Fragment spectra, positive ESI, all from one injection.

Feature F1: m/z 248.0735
* 173.0287[11] [C10H7NS+•]
* 175.0393[6]
* 187.0413[10]
* 188.0490[17]
* 194.0799[36]
* 202.0682[100] [C12H12NS+ (loss of CH2O2)]
* 202.0983[13] [C13H14O2+•]
* 211.0257[9]
* 230.0634[23] [C13H12NOS+ (loss of H2O)]
Call: Ion C13H14NO2S+, likely [M+H]+ of C13H13NO2S; structure open. Estimated probability 0.90. It comes off at 307 s.
Chance of each structure for C13H13NO2S [M+H]+: 2-(4-methylquinolin-2-yl)sulfanylpropanoic acid, Cc1cc(SC(C)C(=O)O)nc2ccccc12 (21%); none of these (79%)

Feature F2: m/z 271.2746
* 183.1704[4]
* 215.1251[3]
* 240.2320[100] [C15H30NO+ (loss of CH5N)]
* 241.2365[28]
* 242.2444[5]
* 254.2432[14]
Call: Tentatively N-[3-(methylamino)propyl]dodecanamide, CCCCCCCCCCCC(=O)NCCCNC or a related isomer (C16H34N2O, [M+H]+). A better scan would help confirm this. Estimated probability 0.59. It comes off at 315 s.
Chance of each structure for C16H34N2O [M+H]+: N-[3-(methylamino)propyl]dodecanamide, CCCCCCCCCCCC(=O)NCCCNC (59%); none of these (41%)

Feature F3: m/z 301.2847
* 221.1764[5]
* 222.1843[51]
* 240.2324[100] [C15H30NO+ (loss of C2H7NO)]
* 241.2349[26]
Call: Tentatively lauramidopropyl dimethylamine oxide, CCCCCCCCCCCC(=O)NCCC[N+](C)(C)[O-] or a related isomer (C17H36N2O2, [M+H]+). Estimated probability 0.65. It comes off at 321 s.
Chance of each structure for C17H36N2O2 [M+H]+: lauramidopropyl dimethylamine oxide, CCCCCCCCCCCC(=O)NCCC[N+](C)(C)[O-] (65%); none of these (35%)

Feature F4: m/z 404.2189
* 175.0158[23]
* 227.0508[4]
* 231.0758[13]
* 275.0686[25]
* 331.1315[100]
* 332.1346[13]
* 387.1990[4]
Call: Reads as metal adduct ion. Estimated probability 0.57. It comes off at 344 s.

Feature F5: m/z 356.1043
* 229.0301[4]
* 229.0718[4]
* 253.0169[4]
* 253.0834[5]
* 255.0916[6] [C18H11N2+]
* 256.1055[6]
* 259.1663[5]
* 264.9308[4]
* 266.9472[4]
* 267.1618[4]
* 276.2395[4]
* 280.0891[4]
* 281.0932[4]
* 282.0970[17]
* 283.1086[3]
* 310.0981[100] [C20H12N3O+ (loss of CH2O2)]
* 310.2040[5]
* 311.0988[42]
* 314.2040[8]
* 315.0697[5]
* 319.1947[7]
* 325.0851[4]
* 328.1102[16]
* 329.0999[4]
* 339.2220[5]
* 356.1041[5] [C21H14N3O3+ (precursor)]
Call: [M+H]+ of C21H13N3O3; best candidate, uncertain: Pityriacitrin B, O=C(O)c1cc2c([nH]c3ccccc32)c(C(=O)c2c[nH]c3ccccc23)n1. A better scan would help confirm this. Estimated probability 0.53. It comes off at 346 s.
Chance of each structure for C21H13N3O3 [M+H]+: Pityriacitrin B, O=C(O)c1cc2c([nH]c3ccccc32)c(C(=O)c2c[nH]c3ccccc23)n1 (53%); none of these (47%)

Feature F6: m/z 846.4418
* 266.8334[9]
* 281.1363[16]
* 282.1489[7] [C18H20NO2+]
* 285.2388[10]
* 290.2478[5] [C19H32NO+]
* 291.1860[9]
* 299.2688[8]
* 314.1245[5] [C14H20NO7+]
* 356.0323[8]
* 362.7351[6]
* 415.2107[100] [C24H31O6+]
* 415.2717[5]
* 416.2200[30] [C27H30NO3+]
* 416.3157[8] [C26H42NO3+]
* 417.2205[5]
* 437.1915[73] [C33H25O+]
* 467.2224[7] [C31H31O4+]
* 518.0977[7]
* 523.9963[5]
* 535.1329[5]
* 563.4883[10]
* 579.3192[5]
* 581.3098[7] [C34H45O8+]
* 607.0952[9]
* 637.0298[7]
* 638.9186[7]
* 670.0217[6]
* 696.2711[6]
* 710.8192[5]
* 746.8928[6]
* 783.1110[7]
* 784.4548[7]
* 808.0078[46]
* 808.0966[8]
* 808.9963[5]
* 828.9156[6]
Call: Tentative composition C48H64NO12+. Another ion of the same compound would help confirm this. Estimated probability 0.77. It comes off at 350 s.

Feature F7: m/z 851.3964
* 437.1933[100] [C24H30NaO6+]
* 438.1948[24]
* 439.1943[6]
* 808.0023[11]
Call: Tentative composition C48H60NaO12+. Estimated probability 0.79. It comes off at 350 s.

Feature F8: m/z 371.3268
* 205.1336[4]
* 211.2036[13]
* 224.1393[5]
* 237.8537[4]
* 257.9326[4]
* 268.2621[100] [C17H34NO+]
* 269.2673[25]
* 269.2999[5]
* 270.2748[9]
* 285.1751[5]
* 313.2105[4]
* 326.9285[4]
* 353.1317[3]
Call: Tentative composition C21H43N2O3+. A better scan would help confirm this. Estimated probability 0.89. It comes off at 351 s.

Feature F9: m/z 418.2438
* 173.0806[66] [C8H13O4+]
* 174.0896[6]
* 175.0772[7]
* 175.0982[9]
* 201.0954[7]
* 206.9301[8]
* 211.1343[12]
* 211.1747[6]
* 212.1510[8]
* 220.9366[6]
* 221.0814[10] [C12H13O4+]
* 255.1579[26] [C14H23O4+]
* 256.1617[6]
* 259.1613[6]
* 261.0981[5]
* 273.1671[27]
* 274.1765[8]
* 283.0877[7]
* 285.0958[8]
* 301.1078[6]
* 309.8183[8]
* 323.0377[6]
* 329.1055[7]
* 339.2032[7]
* 343.0890[5]
* 345.1705[5]
* 349.1676[4]
* 352.9878[5]
* 353.1788[6]
* 358.9777[5]
* 371.2339[5]
* 383.1801[4]
* 392.1019[5]
* 401.2158[100] [C20H33O8+ (loss of NH3)]
* 402.2243[17] [C20H34O8+•]
* 416.1988[5]
Call: Ion C20H36NO8+, likely [M+NH4]+ of C20H32O8; structure open. Estimated probability 0.85. It comes off at 353 s.

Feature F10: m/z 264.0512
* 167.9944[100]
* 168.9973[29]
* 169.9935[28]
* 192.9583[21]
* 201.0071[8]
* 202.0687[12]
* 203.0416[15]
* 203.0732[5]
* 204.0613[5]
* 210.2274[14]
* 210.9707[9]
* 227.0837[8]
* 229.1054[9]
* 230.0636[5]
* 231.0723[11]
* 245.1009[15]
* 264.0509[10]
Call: Tentative composition C13H14NOS2+. A better scan would help confirm this. It comes off at 358 s.

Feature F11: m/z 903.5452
* 198.0520[3]
* 216.0611[3]
* 280.2621[7] [C18H34NO+]
* 311.2576[100] [C19H35O3+]
* 312.2611[15]
* 391.2240[9]
* 434.2667[24]
* 435.2655[6]
* 452.2754[54] [C21H43NO7P+]
* 453.2796[14]
Call: Tentative composition C42H85N2O14P2+. Likely class: Glycerophospholipids. Estimated probability 0.82. It comes off at 365 s.

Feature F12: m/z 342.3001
* 183.0455[4]
* 206.0096[7]
* 210.9675[5]
* 227.0282[5]
* 264.2620[3]
* 265.2715[11]
* 267.0851[5]
* 280.1806[4]
* 282.2780[100] [C18H36NO+ (loss of C2H4O2)]
* 282.3399[4]
* 283.2836[23]
* 284.2856[15]
* 342.2986[5] [C20H40NO3+ (precursor)]
Call: Tentative composition C20H40NO3+. A better scan would help confirm this. Estimated probability 0.79. It comes off at 366 s.

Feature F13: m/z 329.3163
* 211.2032[6]
* 218.0834[3]
* 259.2274[5]
* 268.2624[100] [C17H34NO+ (loss of C2H7NO)]
* 268.2934[11]
* 269.2689[11]
* 285.1882[4]
* 327.2398[4]
Call: Composition C19H41N2O2+; not identified further. A better scan would help confirm this. Estimated probability 0.96. It comes off at 368 s.
Chance of each structure for C19H40N2O2 [M+H]+: N,N-dimethyl-3-(tetradecanoylamino)propan-1-amine oxide, CCCCCCCCCCCCCC(=O)NCCC[N+](C)(C)[O-] (28%); none of these (72%)

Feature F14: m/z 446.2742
* 167.0171[6]
* 180.0796[14]
* 191.1462[4]
* 196.0972[5] [C10H14NO3+]
* 197.0807[6] [C10H13O4+]
* 198.0414[4]
* 211.1333[4] [C12H19O3+]
* 222.0815[5]
* 246.0694[6]
* 257.1336[4]
* 281.1811[6]
* 304.8247[4]
* 306.2269[6] [C15H32NO5+]
* 308.2953[100]
* 309.2992[4]
* 311.1461[4]
* 313.1324[4]
* 324.2058[13]
* 324.3599[5]
* 337.0976[4]
* 341.1506[6]
* 343.1317[4]
* 350.1865[4]
* 359.1442[8]
* 359.1861[7]
* 364.2512[4]
* 367.2403[4]
* 385.2733[5]
* 389.1057[4]
* 403.1223[3]
* 425.3256[6]
* 429.2407[3]
* 444.2330[3]
Call: Tentative composition C22H40NO8+. A better scan would help confirm this. Estimated probability 0.90. It comes off at 377 s.

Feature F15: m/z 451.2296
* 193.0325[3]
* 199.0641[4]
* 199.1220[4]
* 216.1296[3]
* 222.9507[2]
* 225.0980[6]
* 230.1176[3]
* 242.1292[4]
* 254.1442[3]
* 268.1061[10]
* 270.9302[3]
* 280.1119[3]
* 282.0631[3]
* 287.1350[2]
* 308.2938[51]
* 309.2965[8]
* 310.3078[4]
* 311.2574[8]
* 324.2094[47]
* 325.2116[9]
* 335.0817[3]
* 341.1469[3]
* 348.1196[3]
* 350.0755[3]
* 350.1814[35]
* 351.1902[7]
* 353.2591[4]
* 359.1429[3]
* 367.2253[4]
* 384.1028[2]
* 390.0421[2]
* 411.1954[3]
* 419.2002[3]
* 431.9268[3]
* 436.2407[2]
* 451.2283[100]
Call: Tentative composition C22H36NaO8+. Another ion of the same compound would help confirm this. It comes off at 378 s.

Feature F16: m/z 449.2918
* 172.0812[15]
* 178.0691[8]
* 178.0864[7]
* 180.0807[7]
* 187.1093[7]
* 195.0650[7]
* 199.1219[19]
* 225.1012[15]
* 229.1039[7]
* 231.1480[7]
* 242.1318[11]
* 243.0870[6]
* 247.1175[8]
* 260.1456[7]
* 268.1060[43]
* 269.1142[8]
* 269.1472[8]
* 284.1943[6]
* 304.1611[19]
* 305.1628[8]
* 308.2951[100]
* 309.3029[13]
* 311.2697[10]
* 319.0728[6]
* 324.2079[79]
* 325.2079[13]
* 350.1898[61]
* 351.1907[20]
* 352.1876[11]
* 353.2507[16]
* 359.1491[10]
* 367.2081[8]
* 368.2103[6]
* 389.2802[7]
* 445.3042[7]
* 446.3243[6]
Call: Tentative composition C27H37N4O2+. A better scan would help confirm this. Much of the strong signal is not assigned to this ion. It comes off at 378 s.

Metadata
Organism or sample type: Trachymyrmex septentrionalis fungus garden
Mass spectrometer: maXis
Sample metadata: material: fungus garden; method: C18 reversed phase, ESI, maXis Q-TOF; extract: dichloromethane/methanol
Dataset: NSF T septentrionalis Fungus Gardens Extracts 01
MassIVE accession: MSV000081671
